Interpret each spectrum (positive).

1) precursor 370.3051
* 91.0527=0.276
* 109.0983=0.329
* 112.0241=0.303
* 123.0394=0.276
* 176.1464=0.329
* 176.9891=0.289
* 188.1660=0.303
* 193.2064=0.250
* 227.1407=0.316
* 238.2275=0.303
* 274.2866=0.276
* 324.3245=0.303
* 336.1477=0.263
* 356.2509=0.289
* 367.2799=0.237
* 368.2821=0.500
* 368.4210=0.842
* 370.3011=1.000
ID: Ion formula probably C22H41O4+. What was isolated is the M+1 isotope of that ion. Eluted at 444 s.

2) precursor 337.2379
* 105.0308=0.054 C5H6NaO+
* 105.0736=0.067
* 107.0823=0.052
* 109.0623=0.062
* 123.0837=0.054
* 151.0951=0.060 C6H15O4+ (C12H19Na lost)
* 165.0878=0.052 C8H14NaO2+ (C10H20O2 lost)
* 169.1951=0.052 C12H25+ (C6H9NaO4 lost)
* 193.0815=0.127 C9H14NaO3+ (C9H20O lost)
* 207.1654=0.054
* 237.1612=0.062
* 279.2251=0.049 C16H32NaO2+ (C2H2O2 lost)
* 297.2456=0.047
* 310.3385=0.054
* 334.7241=0.065
* 335.2179=0.080
* 337.2344=1.000 C18H34NaO4+ precursor
ID: Ion formula probably C18H34NaO4+. Another ion of the same compound would help confirm this. Confidence 0.78. Eluted at 385 s.

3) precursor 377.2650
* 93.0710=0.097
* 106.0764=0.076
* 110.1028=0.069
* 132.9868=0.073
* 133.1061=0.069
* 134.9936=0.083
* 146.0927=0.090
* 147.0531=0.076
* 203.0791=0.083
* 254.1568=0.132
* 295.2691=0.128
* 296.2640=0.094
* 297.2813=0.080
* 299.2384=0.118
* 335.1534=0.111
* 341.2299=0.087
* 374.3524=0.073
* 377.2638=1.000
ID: Ion formula probably C21H38NaO4+. Another ion of the same compound would help confirm this. Eluted at 423 s.

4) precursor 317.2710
* 95.0861=0.277 C7H11+
* 107.0801=0.102
* 109.1013=0.250 C8H13+
* 117.0758=0.168
* 121.1020=0.105 C9H13+ (C9H24O4 lost)
* 123.1175=0.211 C9H15+ (C9H22O4 lost)
* 139.1554=0.094
* 141.0957=0.098
* 145.0833=0.270 C7H13O3+ (C11H24O lost)
* 149.0603=0.156
* 151.1496=0.137
* 178.1045=0.102
* 197.1869=0.102 C13H25O+ (C5H12O3 lost)
* 207.2115=0.336 C15H27+ (C3H10O4 lost)
* 225.2216=0.289 C15H29O+ (C3H8O3 lost)
* 243.2292=0.289 C15H31O2+ (C3H6O2 lost)
* 299.2567=1.000 C18H35O3+ (H2O lost)
* 300.2582=0.320
ID: Ion formula probably C18H37O4+. Confidence 0.90. Eluted at 404 s.

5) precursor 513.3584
* 105.0339=0.215 C7H5O+
* 177.0901=0.509 C11H13O2+
* 178.0930=0.091
* 227.9175=0.054
* 265.1544=0.048 C19H21O+
* 313.2237=0.050
* 320.1440=0.048
* 377.2007=0.188
* 397.2634=0.066
* 398.2736=0.095
* 417.2346=0.050
* 450.1421=0.056
* 453.3366=0.052 C30H45O3+ (C2H4O2 lost)
* 455.3134=0.083 C29H43O4+ (C3H6O lost)
* 456.3186=0.058
* 495.3310=0.077
* 511.3410=0.116
* 513.3543=1.000 C32H49O5+ precursor
ID: Ion formula probably C32H49O5+. Confidence 0.69. Eluted at 408 s.

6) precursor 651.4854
* 121.9570=0.085
* 159.1167=0.078 C12H15+
* 193.0833=0.081
* 229.1170=0.085
* 241.2261=0.078
* 282.1229=0.085
* 297.1754=0.078
* 311.1937=0.088
* 325.1906=0.078
* 325.2265=0.081
* 337.1123=0.092
* 337.2344=1.000
* 338.2390=0.149
* 357.0888=0.095
* 578.3965=0.081
* 632.5884=0.081
* 649.3687=0.081
* 649.4333=0.200
ID: A weak lead: MG 15:1, C18H34O4, [2M+Na]+. Another ion of the same compound would help confirm this. Confidence 0.60. Eluted at 385 s.

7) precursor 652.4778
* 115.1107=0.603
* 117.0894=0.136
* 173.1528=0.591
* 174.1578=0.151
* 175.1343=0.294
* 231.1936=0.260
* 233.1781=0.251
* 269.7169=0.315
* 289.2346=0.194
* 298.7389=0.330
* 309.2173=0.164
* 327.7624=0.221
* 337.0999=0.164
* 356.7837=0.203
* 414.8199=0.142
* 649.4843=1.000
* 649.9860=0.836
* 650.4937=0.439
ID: Ion formula probably C35H67NNaO8+. Another ion of the same compound would help confirm this. Eluted at 560 s.

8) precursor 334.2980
* 105.0317=0.074
* 105.0703=0.074 C8H9+
* 109.1016=0.078 C8H13+
* 111.1211=0.071
* 124.1216=0.078
* 137.1298=0.078
* 149.0589=0.346
* 152.9676=0.071
* 159.1140=0.071 C12H15+ (C6H25NO4 lost)
* 224.1331=0.081
* 225.2222=0.692 C15H29O+ (C3H11NO3 lost)
* 226.2231=0.220
* 243.2274=0.194
* 299.2586=1.000 C18H35O3+ (H2O + NH3 lost)
* 300.2575=0.262
* 308.9003=0.074
* 317.2675=0.133 C18H37O4+ (NH3 lost)
* 332.3256=0.087
ID: A weak lead: MG 15:0, C18H36O4, [M+NH4]+. Confidence 0.58. Eluted at 411 s.

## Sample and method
Organism or sample type: Homo sapiens
MS platform: maXis
Preparation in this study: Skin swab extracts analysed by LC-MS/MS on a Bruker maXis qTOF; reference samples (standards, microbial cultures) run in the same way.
Sample: material: skin swab
Title: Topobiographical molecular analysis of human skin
